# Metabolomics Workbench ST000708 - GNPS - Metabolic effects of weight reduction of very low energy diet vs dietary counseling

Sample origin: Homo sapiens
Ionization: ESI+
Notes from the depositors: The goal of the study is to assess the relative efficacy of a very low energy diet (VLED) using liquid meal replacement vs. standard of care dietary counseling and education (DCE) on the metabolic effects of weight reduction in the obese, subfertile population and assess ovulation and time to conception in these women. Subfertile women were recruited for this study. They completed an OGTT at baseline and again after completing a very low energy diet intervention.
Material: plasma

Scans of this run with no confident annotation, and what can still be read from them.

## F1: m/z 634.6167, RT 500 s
250.2524 18 C17H32N+
262.2529 16 C18H32N+
264.2697 6
268.2635 2
490.3911 2
586.5895 2
598.5912 8 C41H76NO+ loss of 2 H2O
616.6026 100 C41H78NO2+ loss of H2O
634.6110 30 C41H80NO3+ precursor
Which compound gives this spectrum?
Ion C41H80NO3+, likely [M+H]+ of C41H79NO3; structure open. Likely class: Sphingolipids.

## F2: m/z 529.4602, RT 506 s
57.0728 1
119.0513 1
147.0443 14 C9H7O2+
165.0540 23 C9H9O3+
203.1068 10 C13H15O2+
219.1768 2
221.1161 25 C13H17O3+
235.1694 2 C15H23O2+
259.1688 30 C17H23O2+
277.1789 4 C17H25O3+
473.3983 13 C31H53O3+ loss of C4H8
487.4462 1
529.4609 100 C35H61O3+ precursor
What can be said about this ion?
[M+H]+ of C35H60O3; a weak lead is CCCCCCCCCCCCCCCCCCOC(=O)C=Cc1cc(C(C)(C)C)c(O)c(C(C)(C)C)c1 or something close to it.
Possible structures for C35H60O3 [M+H]+ (probability): CCCCCCCCCCCCCCCCCCOC(=O)C=Cc1cc(C(C)(C)C)c(O)c(C(C)(C)C)c1 0.67; none of these 0.33

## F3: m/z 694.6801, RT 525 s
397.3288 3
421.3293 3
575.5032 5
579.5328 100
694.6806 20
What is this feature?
Likely inorganic or metal-containing ion. A better scan would help confirm this.

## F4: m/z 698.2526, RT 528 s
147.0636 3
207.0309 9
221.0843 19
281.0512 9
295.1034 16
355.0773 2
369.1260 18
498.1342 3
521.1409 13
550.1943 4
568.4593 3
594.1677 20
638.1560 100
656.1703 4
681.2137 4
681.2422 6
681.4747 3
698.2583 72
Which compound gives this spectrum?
Likely siloxane background ion. A better scan would help confirm this.

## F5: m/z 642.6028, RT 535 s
341.3043 17 C21H41O3+
607.5637 100 C39H75O4+ loss of H2O + NH3
625.5754 3
642.5988 11 C39H80NO5+ precursor
Identity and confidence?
Best ion formula, uncertain: C39H80NO5+.

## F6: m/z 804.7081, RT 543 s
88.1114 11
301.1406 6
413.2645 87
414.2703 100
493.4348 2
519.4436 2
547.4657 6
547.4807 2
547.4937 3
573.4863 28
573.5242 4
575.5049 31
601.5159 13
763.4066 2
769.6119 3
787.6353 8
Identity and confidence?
Best ion formula, uncertain: C50H94NO6+.

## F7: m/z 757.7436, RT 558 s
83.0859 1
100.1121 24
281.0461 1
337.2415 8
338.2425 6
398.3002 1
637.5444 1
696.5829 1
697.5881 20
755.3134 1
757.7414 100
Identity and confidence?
By mass alone: 100.1121 C6H14N+, 83.0859 C6H11+.

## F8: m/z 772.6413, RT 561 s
161.1306 3
473.3609 2 C30H49O4+
499.3739 14
501.3957 11
527.4080 4 C34H55O4+
549.4866 58 C35H65O4+
772.6415 100 C48H86NO6+ precursor
Annotation?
Best ion formula, uncertain: C48H86NO6+.

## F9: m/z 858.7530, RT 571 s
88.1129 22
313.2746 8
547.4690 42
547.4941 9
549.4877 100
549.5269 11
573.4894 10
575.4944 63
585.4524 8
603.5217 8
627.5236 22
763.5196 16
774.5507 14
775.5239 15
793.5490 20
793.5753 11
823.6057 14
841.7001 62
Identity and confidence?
Best ion formula, uncertain: C54H100NO6+.

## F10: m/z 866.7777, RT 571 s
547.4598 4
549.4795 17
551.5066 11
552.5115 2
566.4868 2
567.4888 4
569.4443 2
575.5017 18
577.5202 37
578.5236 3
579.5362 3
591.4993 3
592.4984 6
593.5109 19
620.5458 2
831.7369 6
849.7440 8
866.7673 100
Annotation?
Composition C53H104NO7+; not identified further. A better scan would help confirm this.

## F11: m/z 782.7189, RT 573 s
88.1124 23
225.0331 4
523.4642 10
551.5021 86 C35H67O4+
559.4765 7
579.5161 8
579.5429 9
579.5642 4
723.4944 6
747.6059 4
747.6335 28
780.1550 9
782.7272 100 C48H96NO6+ precursor
What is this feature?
Best ion formula, uncertain: C48H96NO6+.

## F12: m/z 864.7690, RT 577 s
519.4359 61
549.4840 21 C35H65O4+
551.5042 9 C35H67O4+
563.4610 5
565.4243 4
565.4818 34 C35H65O5+
567.4354 6
573.4874 7
575.4939 6
577.5157 47 C37H69O4+
591.4965 100 C37H67O5+
619.5286 5 C39H71O5+
621.4909 4
623.4977 6
647.4973 6
829.7263 10 C53H97O6+ loss of H2O + NH3
847.7253 35
847.7916 4
Annotation?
Best ion formula, uncertain: C53H102NO7+.

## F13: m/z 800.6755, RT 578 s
161.1312 4
501.3919 20 C32H53O4+
527.4073 31 C34H55O4+
577.5170 85 C37H69O4+
800.6738 100 C50H90NO6+ precursor
Best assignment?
Best ion formula, uncertain: C50H90NO6+.

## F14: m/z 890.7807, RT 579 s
545.4537 57 C35H61O4+
573.4825 5
575.4988 27
577.5168 49 C37H69O4+
589.4838 7 C37H65O5+
591.4971 99 C37H67O5+
593.4578 7
593.5057 8
595.4749 4
599.4995 4
601.5269 5
603.5312 25 C39H71O4+
617.5115 100 C39H69O5+
619.5314 6 C39H71O5+
645.4782 8
805.6205 6
855.7434 8 C55H99O6+ loss of H2O + NH3
873.7514 66 C55H101O7+ loss of NH3
Which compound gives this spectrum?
Best ion formula, uncertain: C55H104NO7+.

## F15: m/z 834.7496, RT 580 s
88.1135 30
100.1121 9
297.1473 5
511.3766 7
523.4702 100 C33H63O4+
547.4773 7
549.4835 12
551.5051 7 C35H67O4+
561.4382 6
561.4602 5
567.4335 10
575.4996 20 C37H67O4+
577.5195 78 C37H69O4+
603.5342 31 C39H71O4+
605.5635 4
623.5068 15
679.5645 7
817.6930 26
Identity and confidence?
Best ion formula, uncertain: C52H100NO6+.

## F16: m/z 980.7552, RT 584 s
281.0518 5
291.2308 9 C19H31O2+
341.0138 4
355.0632 4
429.0897 6
430.0854 4
503.1042 5
504.1151 4
655.4882 13 C39H68NaO6+
822.6624 10 C52H88NO6+ loss of C6H15NaO3
861.6816 3
920.5537 3
945.8173 2
963.7247 100 C58H100NaO9+ loss of NH3
980.7559 40 C58H103NNaO9+ precursor
Which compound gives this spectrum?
Best ion formula, uncertain: C58H103NNaO9+. Another ion of the same compound would help confirm this.

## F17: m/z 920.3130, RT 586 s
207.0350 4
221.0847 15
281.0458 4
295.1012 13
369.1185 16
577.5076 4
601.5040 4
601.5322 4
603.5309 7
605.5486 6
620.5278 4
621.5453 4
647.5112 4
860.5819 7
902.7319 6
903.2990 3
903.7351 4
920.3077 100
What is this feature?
Likely siloxane background ion. A better scan would help confirm this.

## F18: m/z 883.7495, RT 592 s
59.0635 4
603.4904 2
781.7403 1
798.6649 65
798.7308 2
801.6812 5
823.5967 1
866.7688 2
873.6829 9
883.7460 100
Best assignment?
Best ion formula, uncertain: C55H99N2O6+. Another ion of the same compound would help confirm this.

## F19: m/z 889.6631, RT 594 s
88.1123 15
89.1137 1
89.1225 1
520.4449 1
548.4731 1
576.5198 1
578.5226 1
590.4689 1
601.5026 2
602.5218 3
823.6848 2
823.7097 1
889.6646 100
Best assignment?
Best ion formula, uncertain: C55H94KO6+. Another ion of the same compound would help confirm this.

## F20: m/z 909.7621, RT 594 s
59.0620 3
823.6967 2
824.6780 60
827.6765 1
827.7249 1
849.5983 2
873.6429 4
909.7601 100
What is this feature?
Best ion formula, uncertain: C57H101N2O6+. Another ion of the same compound would help confirm this.

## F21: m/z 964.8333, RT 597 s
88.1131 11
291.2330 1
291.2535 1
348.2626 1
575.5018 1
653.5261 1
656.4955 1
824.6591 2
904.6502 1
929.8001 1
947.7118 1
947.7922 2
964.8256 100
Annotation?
Best ion formula, uncertain: C62H110NO6+.

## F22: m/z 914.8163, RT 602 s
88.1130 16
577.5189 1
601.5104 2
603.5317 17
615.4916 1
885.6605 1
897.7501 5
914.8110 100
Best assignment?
Best ion formula, uncertain: C58H108NO6+. A better scan would help confirm this.

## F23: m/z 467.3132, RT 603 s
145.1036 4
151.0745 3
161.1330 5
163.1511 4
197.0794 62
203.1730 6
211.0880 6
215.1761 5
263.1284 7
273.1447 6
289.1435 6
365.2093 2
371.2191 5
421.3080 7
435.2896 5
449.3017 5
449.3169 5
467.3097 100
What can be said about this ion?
Losses from the precursor: CH2O2 to 421.3080. By mass alone: 161.1330 C12H17+.

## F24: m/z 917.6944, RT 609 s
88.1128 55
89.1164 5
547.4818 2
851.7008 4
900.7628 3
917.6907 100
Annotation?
Best ion formula, uncertain: C57H98KO6+. Another ion of the same compound would help confirm this.

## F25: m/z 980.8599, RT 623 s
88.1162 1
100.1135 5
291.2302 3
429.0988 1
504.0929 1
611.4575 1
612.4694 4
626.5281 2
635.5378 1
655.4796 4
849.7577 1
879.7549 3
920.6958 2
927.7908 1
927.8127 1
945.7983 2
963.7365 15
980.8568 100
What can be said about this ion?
Best ion formula, uncertain: C61H115NNaO6+. Another ion of the same compound would help confirm this.
